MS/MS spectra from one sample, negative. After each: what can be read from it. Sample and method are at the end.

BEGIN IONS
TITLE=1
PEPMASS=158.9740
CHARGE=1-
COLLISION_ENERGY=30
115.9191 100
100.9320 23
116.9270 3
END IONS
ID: Likely inorganic or metal-containing ion. (p = 0.80). Elutes at 392 s.

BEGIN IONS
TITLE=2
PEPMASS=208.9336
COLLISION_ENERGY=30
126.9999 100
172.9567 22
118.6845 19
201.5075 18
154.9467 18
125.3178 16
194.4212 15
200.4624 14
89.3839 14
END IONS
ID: Likely inorganic or metal-containing ion. This scan alone may not settle the call. (p = 0.77). Elutes at 389 s.

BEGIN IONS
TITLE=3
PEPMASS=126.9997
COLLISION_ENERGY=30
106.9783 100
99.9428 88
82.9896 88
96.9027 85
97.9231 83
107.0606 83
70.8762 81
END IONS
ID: Likely inorganic or metal-containing ion. (p = 0.65). Elutes at 392 s.

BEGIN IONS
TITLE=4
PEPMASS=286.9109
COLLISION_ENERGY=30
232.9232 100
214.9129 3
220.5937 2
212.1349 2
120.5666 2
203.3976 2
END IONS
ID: Likely inorganic or metal-containing ion. This scan alone may not settle the call. (p = 0.78). Elutes at 396 s.

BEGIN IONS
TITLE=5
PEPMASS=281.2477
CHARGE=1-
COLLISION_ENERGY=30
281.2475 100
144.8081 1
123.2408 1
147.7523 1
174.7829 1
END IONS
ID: Ion formula probably C18H33O2-. This scan alone may not settle the call. Elutes at 393 s.

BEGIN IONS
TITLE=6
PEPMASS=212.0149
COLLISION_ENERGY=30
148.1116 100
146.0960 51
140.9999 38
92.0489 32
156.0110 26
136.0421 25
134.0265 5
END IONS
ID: Formula: undetermined. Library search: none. The spectrum may be mixed. Elutes at 402 s.

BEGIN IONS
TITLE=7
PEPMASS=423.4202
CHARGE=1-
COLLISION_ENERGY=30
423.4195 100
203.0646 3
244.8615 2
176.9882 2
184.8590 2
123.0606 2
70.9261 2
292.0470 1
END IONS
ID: Ion formula probably C28H55O2-. Elutes at 400 s.

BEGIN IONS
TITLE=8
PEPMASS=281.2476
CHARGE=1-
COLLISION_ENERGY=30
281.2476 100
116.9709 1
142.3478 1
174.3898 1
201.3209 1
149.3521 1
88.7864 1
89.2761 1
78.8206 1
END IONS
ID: The ion is C18H33O2-. This scan alone may not settle the call. Elutes at 398 s.

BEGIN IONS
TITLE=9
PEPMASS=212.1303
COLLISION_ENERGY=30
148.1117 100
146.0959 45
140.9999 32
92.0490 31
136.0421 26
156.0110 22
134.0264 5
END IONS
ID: Formula: undetermined. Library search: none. The spectrum may be mixed. Elutes at 382 s.

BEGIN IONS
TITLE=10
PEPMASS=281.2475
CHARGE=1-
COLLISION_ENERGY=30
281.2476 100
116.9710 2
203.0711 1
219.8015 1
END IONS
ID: The ion is C18H33O2-. Elutes at 388 s.

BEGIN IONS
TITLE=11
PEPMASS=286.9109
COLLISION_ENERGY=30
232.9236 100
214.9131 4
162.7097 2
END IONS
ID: Likely inorganic or metal-containing ion. This scan alone may not settle the call. (p = 0.78). Elutes at 389 s.

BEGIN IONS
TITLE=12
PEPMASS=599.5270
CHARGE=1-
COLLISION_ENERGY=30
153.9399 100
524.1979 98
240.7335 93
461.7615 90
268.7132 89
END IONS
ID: Likely inorganic or metal-containing ion. (p = 0.65). Elutes at 399 s.

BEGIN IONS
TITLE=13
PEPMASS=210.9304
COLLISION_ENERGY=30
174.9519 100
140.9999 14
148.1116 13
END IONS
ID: Likely inorganic or metal-containing ion. This scan alone may not settle the call. (p = 0.78). Elutes at 391 s.

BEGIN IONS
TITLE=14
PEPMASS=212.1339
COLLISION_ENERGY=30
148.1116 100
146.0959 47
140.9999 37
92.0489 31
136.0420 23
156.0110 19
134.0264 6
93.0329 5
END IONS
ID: Formula: undetermined. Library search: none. The spectrum may be mixed. Elutes at 399 s.

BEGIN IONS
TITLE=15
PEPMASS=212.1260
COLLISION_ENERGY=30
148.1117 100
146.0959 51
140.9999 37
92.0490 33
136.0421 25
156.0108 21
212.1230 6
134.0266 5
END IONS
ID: Formula: undetermined. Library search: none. The spectrum may be mixed. Elutes at 385 s.

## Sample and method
Source: Homo sapiens
MS platform: Thermo Q Exactive Plus Orbitrap
Preparation in this study: 20 uL jejunum supernatant, biphasic liquid-liquid extraction; HILIC and CSH LC-MS/MS in positive and negative modes on Q Exactive Plus; MS-DIAL processing.
Study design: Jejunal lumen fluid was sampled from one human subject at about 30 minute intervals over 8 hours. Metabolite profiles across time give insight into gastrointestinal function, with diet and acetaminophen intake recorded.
Run details: time: time point 13; material: jejunum lumen supernatant; method: CSH, negative mode; factor: Time point 13
Data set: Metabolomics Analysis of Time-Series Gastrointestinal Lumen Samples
